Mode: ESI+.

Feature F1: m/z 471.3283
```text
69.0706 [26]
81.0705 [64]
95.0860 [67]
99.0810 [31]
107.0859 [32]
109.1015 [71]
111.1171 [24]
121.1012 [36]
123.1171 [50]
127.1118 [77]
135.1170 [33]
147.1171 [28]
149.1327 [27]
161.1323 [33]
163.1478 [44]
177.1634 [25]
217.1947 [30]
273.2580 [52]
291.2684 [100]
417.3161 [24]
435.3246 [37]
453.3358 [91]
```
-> Fragments with one fitting formula: 163.1478 C12H19+, 161.1323 C12H17+, 149.1327 C11H17+, 147.1171 C11H15+, 135.1170 C10H15+, 121.1012 C9H13+, 111.1171 C8H15+, 109.1015 C8H13+, 107.0859 C8H11+, 99.0810 C6H11O+, 95.0860 C7H11+, 81.0705 C6H9+, 69.0706 C5H9+. RT 5.0 min.

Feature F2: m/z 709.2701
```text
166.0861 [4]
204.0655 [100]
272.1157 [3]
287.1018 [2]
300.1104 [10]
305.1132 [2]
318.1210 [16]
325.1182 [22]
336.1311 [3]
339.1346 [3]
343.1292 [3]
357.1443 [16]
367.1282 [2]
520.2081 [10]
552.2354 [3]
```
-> Best ion formula, uncertain: C35H41N4O12+. Confidence 0.58. RT 5.1 min.
Annotated peaks: 520.2081 C28H30N3O7+ | 357.1443 C19H21N2O5+ | 325.1182 C18H17N2O4+ | 318.1210 C16H18N2O5+• | 204.0655 C11H10NO3+ | 166.0861 C9H12NO2+
Ranked candidates for C35H40N4O12 [M+H]+: COC(=O)C1C(=O)c2c([nH]c(Cc3[nH]c(C=O)c(C)c3CCO)c2C)C1c1[nH]c(CC2NC(=O)C(C(O)CO)=C2C(=O)O)c(C)c1CCC(=O)O (in silico) 12% | other 88%

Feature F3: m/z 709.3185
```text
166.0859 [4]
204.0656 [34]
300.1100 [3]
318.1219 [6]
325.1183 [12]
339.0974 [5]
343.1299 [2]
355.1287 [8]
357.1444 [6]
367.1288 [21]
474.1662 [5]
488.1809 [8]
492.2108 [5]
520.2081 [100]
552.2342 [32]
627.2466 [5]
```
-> Formula candidates: C34H49N2O14+ (98% of fragment height). RT 5.1 min.

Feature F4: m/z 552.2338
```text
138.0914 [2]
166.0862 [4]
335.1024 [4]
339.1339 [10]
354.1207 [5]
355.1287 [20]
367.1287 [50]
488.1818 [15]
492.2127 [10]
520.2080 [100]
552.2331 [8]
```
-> C29H34N3O8+; most likely C29H33N3O8 as [M+H]+. No structure assigned. Confidence 0.74. RT 5.1 min.
Annotated peaks: 552.2331 C29H34N3O8+ precursor | 520.2080 C28H30N3O7+ | 492.2127 C27H30N3O6+ | 488.1818 C27H26N3O6+ | 367.1287 C20H19N2O5+ | 355.1287 C19H19N2O5+ | 354.1207 C16H20NO8+ | 339.1339 C19H19N2O4+ | 166.0862 C9H12NO2+

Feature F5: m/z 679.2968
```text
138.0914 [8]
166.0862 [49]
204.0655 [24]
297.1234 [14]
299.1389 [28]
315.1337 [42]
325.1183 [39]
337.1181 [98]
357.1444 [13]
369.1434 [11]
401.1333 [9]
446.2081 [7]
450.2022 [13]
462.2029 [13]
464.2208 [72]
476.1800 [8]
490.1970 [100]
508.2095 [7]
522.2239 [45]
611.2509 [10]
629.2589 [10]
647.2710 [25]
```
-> [M+H]+ of C35H42N4O10; best candidate, uncertain: Hv-NCC-1, COC(=O)C1C(=O)c2c([nH]c(Cc3[nH]c(C=O)c(C)c3CCO)c2C)C1c1[nH]c(CC2NC(=O)C(C(O)CO)=C2C)c(C)c1CCC(=O)O. Likely class: Tetrapyrroles and derivatives. Confidence 0.54. RT 5.2 min.
Annotated peaks: 647.2710 C34H39N4O9+ | 611.2509 C34H35N4O7+ | 522.2239 C28H32N3O7+ | 508.2095 C27H30N3O7+ | 490.1970 C27H28N3O6+ | 462.2029 C26H28N3O5+ | 450.2022 C25H28N3O5+ | 446.2081 C26H28N3O4+ | 357.1444 C19H21N2O5+ | 337.1181 C19H17N2O4+ | 325.1183 C18H17N2O4+ | 315.1337 C17H19N2O4+ | 299.1389 C17H19N2O3+ | 297.1234 C17H17N2O3+ | 204.0655 C11H10NO3+ | 166.0862 C9H12NO2+ | 138.0914 C8H12NO+
Ranked candidates for C35H42N4O10 [M+H]+: Hv-NCC-1, COC(=O)C1C(=O)c2c([nH]c(Cc3[nH]c(C=O)c(C)c3CCO)c2C)C1c1[nH]c(CC2NC(=O)C(C(O)CO)=C2C)c(C)c1CCC(=O)O 54% | other 46%

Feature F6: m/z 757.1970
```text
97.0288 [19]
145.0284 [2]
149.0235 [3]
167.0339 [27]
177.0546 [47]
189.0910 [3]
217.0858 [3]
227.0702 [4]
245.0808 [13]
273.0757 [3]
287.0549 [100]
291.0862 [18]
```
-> Tentatively COc1cc(C=CC(=O)OCC2(O)COC(OC3C(Oc4cc(O)c5c(=O)cc(-c6ccc(O)c(O)c6)oc5c4)OC(CO)C(O)C3O)C2O)ccc1O or a related isomer (C36H36O18, [M+H]+). Likely class: Flavonoids. Confidence 0.51. RT 5.2 min.
Annotated peaks: 291.0862 C15H15O6+ | 287.0549 C15H11O6+ | 245.0808 C14H13O4+ | 177.0546 C10H9O3+ | 167.0339 C8H7O4+ | 97.0288 C5H5O2+
Ranked candidates for C36H36O18 [M+H]+: COc1cc(C=CC(=O)OCC2(O)COC(OC3C(Oc4cc(O)c5c(=O)cc(-c6ccc(O)c(O)c6)oc5c4)OC(CO)C(O)C3O)C2O)ccc1O 27% | other 73%

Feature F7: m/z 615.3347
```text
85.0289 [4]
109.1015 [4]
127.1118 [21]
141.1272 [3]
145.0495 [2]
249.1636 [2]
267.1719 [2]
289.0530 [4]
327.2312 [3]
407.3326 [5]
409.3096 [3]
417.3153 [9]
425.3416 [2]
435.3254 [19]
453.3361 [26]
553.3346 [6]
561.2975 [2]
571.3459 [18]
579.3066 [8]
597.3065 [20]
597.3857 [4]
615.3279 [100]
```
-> Losses from the precursor: CO2 to 571.3459. Fragments with one fitting formula: 109.1015 C8H13+, 85.0289 C4H5O2+. RT 5.3 min.

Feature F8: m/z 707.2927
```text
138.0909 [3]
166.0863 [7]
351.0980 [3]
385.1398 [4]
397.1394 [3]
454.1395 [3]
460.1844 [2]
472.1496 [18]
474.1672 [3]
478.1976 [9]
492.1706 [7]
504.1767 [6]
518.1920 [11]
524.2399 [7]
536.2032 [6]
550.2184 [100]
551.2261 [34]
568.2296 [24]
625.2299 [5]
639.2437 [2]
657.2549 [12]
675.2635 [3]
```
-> C36H43N4O11+; most likely C36H42N4O11 as [M+H]+. No structure assigned. Confidence 0.76. RT 5.3 min.
Annotated peaks: 657.2549 C35H37N4O9+ | 625.2299 C34H33N4O8+ | 568.2296 C29H34N3O9+ | 551.2261 C26H35N2O11+ | 550.2184 C29H32N3O8+ | 536.2032 C28H30N3O8+ | 524.2399 C28H34N3O7+ | 518.1920 C28H28N3O7+ | 504.1767 C27H26N3O7+ | 478.1976 C26H28N3O6+ | 385.1398 C20H21N2O6+ | 166.0863 C9H12NO2+

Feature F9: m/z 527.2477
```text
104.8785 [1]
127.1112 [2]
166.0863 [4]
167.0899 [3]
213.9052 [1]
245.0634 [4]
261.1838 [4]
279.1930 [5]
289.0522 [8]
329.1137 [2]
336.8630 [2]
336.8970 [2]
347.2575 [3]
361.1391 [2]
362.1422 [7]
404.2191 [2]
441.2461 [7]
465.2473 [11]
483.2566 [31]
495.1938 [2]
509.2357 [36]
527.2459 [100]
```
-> C24H40NaO11+; most likely C24H40O11 as [M+Na]+. No structure assigned. Confidence 0.71. RT 5.4 min.
Annotated peaks: 527.2459 C24H40NaO11+ precursor | 509.2357 C24H38NaO10+ | 483.2566 C23H40NaO9+ | 465.2473 C23H38NaO8+ | 441.2461 C21H38NaO8+ | 279.1930 C15H28NaO3+ | 261.1838 C15H26NaO2+ | 245.0634 C8H14NaO7+ | 127.1112 C8H15O+

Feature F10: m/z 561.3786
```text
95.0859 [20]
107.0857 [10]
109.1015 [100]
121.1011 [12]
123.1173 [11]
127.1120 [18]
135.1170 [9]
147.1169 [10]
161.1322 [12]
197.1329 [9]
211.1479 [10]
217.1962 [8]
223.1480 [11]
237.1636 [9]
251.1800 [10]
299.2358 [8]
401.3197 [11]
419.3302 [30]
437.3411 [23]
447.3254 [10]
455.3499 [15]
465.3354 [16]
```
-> Best ion formula, uncertain: C33H53O7+. Confidence 0.84. RT 5.4 min.
Annotated peaks: 465.3354 C31H45O3+ | 447.3254 C31H43O2+ | 437.3411 C30H45O2+ | 419.3302 C30H43O+ | 401.3197 C30H41+ | 251.1800 C19H23+ | 237.1636 C18H21+ | 223.1480 C17H19+ | 217.1962 C16H25+ | 211.1479 C16H19+ | 197.1329 C15H17+ | 161.1322 C12H17+ | 147.1169 C11H15+ | 135.1170 C10H15+ | 127.1120 C8H15O+ | 121.1011 C9H13+ | 109.1015 C8H13+ | 107.0857 C8H11+ | 95.0859 C7H11+

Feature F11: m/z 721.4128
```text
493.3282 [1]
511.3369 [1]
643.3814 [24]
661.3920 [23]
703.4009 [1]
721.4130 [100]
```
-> Best ion formula, uncertain: C37H62NaO12+. A better scan would help confirm this. Confidence 0.72. RT 5.4 min.
Annotated peaks: 721.4130 C37H62NaO12+ precursor | 661.3920 C35H58NaO10+ | 643.3814 C35H56NaO9+

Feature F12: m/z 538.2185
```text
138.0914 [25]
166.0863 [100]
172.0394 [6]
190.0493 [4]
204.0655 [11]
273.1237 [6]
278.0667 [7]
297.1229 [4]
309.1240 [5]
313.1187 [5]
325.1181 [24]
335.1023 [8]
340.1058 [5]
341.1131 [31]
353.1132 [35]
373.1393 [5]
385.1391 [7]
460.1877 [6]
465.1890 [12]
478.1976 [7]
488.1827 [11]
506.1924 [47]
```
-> C28H32N3O8+; most likely C28H31N3O8 as [M+H]+. No structure assigned. Confidence 0.82. RT 5.5 min.
Annotated peaks: 506.1924 C27H28N3O7+ | 488.1827 C27H26N3O6+ | 478.1976 C26H28N3O6+ | 465.1890 C25H27N3O6+• | 460.1877 C26H26N3O5+ | 385.1391 C20H21N2O6+ | 373.1393 C19H21N2O6+ | 353.1132 C19H17N2O5+ | 341.1131 C18H17N2O5+ | 335.1023 C19H15N2O4+ | 325.1181 C18H17N2O4+ | 313.1187 C17H17N2O4+ | 309.1240 C18H17N2O3+ | 278.0667 C13H12NO6+ | 273.1237 C15H17N2O3+ | 204.0655 C11H10NO3+ | 172.0394 C10H6NO2+ | 166.0863 C9H12NO2+ | 138.0914 C8H12NO+

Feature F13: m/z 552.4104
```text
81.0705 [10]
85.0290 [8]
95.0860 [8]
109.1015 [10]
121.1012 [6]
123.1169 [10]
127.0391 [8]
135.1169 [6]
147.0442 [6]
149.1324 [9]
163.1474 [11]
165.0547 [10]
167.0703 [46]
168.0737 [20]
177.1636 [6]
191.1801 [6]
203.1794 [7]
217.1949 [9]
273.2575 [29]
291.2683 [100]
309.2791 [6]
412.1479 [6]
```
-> Formula candidates: C28H58NO9+ (86% of fragment height). If right, neutral C28H54O9, [M+NH4]+. If C28H58NO9+: main product ions: 291.2683 C20H35O+, 273.2575 C20H33+, 217.1949 C16H25+, 203.1794 C15H23+, 191.1801 C14H23+, 177.1636 C13H21+, 167.0703 C9H11O3+, 165.0547 C9H9O3+, 149.1324 C11H17+, 147.0442 C9H7O2+, 135.1169 C10H15+, 127.0391 C6H7O3+, 121.1012 C9H13+, 109.1015 C8H13+, 95.0860 C7H11+, 85.0290 C4H5O2+, 81.0705 C6H9+. RT 5.5 min.

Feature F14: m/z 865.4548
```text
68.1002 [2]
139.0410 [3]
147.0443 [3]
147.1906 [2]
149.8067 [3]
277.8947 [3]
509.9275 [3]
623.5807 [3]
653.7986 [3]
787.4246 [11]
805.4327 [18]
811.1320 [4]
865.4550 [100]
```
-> Best ion formula, uncertain: C43H70NaO16+. Confidence 0.78. RT 5.6 min.
Annotated peaks: 865.4550 C43H70NaO16+ precursor | 805.4327 C41H66NaO14+ | 147.0443 C9H7O2+

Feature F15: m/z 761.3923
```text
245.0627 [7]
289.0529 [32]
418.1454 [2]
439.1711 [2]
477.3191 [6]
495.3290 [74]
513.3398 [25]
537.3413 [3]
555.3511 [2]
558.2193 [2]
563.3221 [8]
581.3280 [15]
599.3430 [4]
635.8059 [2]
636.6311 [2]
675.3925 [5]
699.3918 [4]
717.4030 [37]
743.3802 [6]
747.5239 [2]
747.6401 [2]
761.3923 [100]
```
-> Losses from the precursor: CO2 to 717.4030, C6H12O6 to 581.3280. RT 5.7 min.

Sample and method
Species: Astragalus canadensis
MS platform: Orbitrap Fusion
Setting: botanical garden, adult live plants
Data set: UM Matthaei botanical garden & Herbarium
